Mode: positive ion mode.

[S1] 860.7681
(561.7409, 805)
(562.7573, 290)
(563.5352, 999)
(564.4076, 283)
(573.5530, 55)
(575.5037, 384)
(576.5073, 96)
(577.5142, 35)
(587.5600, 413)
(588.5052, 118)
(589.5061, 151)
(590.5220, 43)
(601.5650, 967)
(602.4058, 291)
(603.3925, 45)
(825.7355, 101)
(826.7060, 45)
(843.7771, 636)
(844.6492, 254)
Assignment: Ion formula probably C54H102NO6+. Observed at 27.3 min.

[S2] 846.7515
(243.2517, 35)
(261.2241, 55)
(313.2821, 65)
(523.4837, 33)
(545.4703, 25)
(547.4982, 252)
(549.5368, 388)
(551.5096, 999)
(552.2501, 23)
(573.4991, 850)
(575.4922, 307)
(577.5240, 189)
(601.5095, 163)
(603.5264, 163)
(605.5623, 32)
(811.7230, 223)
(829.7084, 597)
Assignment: Ion formula probably C53H100NO6+. Observed at 27.3 min.

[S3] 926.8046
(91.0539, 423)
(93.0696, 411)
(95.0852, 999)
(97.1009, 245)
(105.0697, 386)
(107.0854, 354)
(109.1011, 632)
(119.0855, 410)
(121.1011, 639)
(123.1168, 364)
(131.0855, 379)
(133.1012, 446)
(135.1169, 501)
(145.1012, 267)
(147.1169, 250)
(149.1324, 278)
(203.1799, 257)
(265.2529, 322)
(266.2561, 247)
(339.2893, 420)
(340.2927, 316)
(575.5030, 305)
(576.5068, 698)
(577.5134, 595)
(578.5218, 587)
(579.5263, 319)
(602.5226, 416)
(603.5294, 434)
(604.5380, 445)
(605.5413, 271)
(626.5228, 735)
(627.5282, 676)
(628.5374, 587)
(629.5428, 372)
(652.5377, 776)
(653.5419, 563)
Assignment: Ion formula probably C59H106NO6+. Observed at 27.4 min.

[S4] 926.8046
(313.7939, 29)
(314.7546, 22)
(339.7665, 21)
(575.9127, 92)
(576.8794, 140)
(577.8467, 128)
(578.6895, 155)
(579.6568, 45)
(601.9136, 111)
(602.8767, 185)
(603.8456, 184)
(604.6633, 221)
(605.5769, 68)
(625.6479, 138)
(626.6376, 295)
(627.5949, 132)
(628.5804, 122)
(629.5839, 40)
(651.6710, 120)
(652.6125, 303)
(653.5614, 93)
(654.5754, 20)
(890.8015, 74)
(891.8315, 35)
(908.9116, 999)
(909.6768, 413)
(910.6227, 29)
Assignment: Ion formula probably C59H106NO6+. The selected precursor is its M+2 isotope peak. Observed at 27.4 min.

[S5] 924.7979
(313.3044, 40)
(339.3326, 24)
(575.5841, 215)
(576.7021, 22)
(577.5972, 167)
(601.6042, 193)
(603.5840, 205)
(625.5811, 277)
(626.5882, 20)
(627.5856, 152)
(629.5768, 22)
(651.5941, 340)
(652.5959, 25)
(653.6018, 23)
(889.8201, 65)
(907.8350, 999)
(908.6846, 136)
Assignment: Ion formula probably C59H106NO6+. This scan alone may not settle the call. Observed at 27.3 min.

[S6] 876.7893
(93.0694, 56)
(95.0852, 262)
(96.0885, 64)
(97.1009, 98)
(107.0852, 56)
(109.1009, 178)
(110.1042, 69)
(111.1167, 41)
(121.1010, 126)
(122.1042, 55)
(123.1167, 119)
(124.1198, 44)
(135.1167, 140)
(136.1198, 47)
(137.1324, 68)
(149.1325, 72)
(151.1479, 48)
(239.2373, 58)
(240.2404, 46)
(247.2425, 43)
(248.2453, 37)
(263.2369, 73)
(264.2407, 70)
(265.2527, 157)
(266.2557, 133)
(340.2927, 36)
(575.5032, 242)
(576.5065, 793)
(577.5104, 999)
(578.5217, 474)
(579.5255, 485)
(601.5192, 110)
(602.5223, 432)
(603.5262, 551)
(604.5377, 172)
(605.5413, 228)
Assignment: Composition C55H104NO6+; not identified further. The selected precursor is its M+2 isotope peak. Observed at 27.5 min.

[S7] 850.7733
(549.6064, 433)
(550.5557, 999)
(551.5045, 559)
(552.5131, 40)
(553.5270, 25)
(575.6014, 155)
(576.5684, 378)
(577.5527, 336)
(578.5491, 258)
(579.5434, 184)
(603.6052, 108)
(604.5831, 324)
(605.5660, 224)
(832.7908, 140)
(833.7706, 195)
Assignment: Ion formula probably C53H102NO6+. The selected precursor is its M+2 isotope peak. Confidence 0.78. Observed at 27.5 min.

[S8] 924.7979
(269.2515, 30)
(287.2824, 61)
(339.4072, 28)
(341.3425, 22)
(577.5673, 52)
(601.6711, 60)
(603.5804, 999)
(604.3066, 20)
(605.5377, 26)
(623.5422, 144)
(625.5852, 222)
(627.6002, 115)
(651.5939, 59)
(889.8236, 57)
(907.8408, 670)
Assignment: Ion formula probably C59H106NO6+. Observed at 27.5 min.

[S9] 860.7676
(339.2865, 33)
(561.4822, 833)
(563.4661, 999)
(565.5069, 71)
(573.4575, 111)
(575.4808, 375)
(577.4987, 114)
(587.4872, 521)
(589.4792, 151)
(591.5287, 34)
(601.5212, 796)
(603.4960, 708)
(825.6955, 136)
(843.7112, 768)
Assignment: Likely formula C54H98O6 ([M+NH4]+, ion C54H102NO6+). Observed at 27.4 min.

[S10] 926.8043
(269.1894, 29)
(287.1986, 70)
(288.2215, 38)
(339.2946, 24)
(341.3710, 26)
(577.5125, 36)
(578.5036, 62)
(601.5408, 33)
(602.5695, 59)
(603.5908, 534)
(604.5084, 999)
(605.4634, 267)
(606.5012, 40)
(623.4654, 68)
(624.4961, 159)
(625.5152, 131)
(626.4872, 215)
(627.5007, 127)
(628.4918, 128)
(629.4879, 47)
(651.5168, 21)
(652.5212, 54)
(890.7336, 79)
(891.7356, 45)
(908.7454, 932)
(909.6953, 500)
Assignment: Composition C59H106NO6+; not identified further. The selected precursor is its M+2 isotope peak. Observed at 27.5 min.

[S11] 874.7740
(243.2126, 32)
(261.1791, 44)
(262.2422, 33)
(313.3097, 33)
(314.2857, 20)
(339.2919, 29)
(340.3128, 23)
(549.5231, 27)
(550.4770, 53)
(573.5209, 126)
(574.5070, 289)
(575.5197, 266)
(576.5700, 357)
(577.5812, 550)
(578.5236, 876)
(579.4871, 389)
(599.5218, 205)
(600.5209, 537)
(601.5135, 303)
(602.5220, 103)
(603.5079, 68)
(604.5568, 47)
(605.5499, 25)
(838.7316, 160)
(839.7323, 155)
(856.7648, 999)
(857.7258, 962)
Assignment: Ion formula probably C55H102NO6+. The selected precursor is its M+2 isotope peak. Observed at 27.3 min.

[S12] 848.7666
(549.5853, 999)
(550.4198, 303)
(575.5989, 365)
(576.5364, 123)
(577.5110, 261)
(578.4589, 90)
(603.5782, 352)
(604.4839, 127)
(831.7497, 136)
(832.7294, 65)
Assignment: Ion formula probably C53H102NO6+. Class: Glycerolipids. Confidence 0.81. Observed at 27.5 min.
Peak formulas, by exact mass: 576.5364 C37H70NO3+; 550.4198 C33H58O6+•

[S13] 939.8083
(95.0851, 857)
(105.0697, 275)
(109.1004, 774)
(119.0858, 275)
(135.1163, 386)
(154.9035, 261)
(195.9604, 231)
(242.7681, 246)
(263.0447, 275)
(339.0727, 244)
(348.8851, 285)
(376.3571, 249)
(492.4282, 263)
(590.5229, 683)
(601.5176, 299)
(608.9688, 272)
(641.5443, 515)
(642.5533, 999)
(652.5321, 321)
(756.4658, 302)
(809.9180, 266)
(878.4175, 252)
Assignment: Ion formula probably C59H107N2O6+. This ion alone may not settle the call. Confidence 0.88. Observed at 27.4 min.
Peak formulas, by exact mass: 652.5321 C42H70NO4+; 641.5443 C37H73N2O6+; 601.5176 C39H69O4+; 492.4282 C30H56N2O3+•; 376.3571 C25H46NO+; 135.1163 C10H15+; 119.0858 C9H11+; 109.1004 C8H13+; 105.0697 C8H9+; 95.0851 C7H11+

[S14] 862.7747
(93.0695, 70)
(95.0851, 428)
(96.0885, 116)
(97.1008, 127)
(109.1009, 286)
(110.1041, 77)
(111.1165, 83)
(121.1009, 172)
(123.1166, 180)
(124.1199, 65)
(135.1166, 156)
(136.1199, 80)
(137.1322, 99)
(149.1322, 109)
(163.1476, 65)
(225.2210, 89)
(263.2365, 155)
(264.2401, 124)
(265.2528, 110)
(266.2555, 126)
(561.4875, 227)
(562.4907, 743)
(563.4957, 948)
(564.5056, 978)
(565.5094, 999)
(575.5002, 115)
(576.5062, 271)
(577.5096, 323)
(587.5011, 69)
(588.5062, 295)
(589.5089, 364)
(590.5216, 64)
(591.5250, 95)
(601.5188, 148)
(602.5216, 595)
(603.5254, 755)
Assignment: Ion formula probably C54H102NO6+. The selected precursor is its M+2 isotope peak. Observed at 27.3 min.

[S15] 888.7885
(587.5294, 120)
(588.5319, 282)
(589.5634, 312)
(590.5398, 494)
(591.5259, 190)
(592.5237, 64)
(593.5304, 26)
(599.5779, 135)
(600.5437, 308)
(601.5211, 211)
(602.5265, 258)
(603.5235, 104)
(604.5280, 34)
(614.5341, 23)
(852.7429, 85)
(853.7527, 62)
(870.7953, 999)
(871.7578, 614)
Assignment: Ion formula probably C56H104NO6+. The selected precursor is its M+2 isotope peak. Observed at 27.4 min.

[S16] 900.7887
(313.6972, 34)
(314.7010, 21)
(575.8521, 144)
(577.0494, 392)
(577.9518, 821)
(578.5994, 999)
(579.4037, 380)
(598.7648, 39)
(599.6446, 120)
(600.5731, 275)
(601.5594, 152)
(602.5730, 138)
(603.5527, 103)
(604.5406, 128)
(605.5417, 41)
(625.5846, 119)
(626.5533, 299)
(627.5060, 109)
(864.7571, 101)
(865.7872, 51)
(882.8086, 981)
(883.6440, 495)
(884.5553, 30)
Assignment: Ion formula probably C57H104NO6+. The selected precursor is its M+2 isotope peak. Observed at 27.4 min.

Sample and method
Species: Homo sapiens
Study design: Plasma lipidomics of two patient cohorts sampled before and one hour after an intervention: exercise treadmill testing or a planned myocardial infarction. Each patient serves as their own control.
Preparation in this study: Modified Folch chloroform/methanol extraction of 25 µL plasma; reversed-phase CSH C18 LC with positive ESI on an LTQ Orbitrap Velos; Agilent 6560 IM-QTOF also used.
Material: plasma
Method: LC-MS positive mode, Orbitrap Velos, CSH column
Extract: modified Folch chloroform/methanol
Data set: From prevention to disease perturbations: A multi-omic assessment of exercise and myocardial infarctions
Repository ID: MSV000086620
